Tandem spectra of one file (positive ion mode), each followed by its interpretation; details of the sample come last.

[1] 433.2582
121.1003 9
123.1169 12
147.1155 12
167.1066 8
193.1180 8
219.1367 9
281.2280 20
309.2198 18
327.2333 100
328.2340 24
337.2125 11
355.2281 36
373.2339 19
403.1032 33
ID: Tentative composition C25H37O6+. A better scan would help confirm this. Observed at 6.6 min.

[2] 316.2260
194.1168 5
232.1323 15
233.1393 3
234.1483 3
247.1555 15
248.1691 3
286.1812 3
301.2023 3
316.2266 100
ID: Tentative composition C20H30NO2+. A better scan would help confirm this. Observed at 4.7 min.

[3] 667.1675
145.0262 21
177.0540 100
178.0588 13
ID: Tentative composition C33H31O15+. Observed at 5.1 min.

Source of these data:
Source given for the study: food metagenome
MS platform: maXis
Method: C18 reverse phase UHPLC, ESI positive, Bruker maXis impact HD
Setting: solid material, frozen
Food category: food_source_plant
Material: Tangelo_peel
Extract: ethanol-water (19:1)
Dataset: GFOP - Food - Beverage - Data set 1
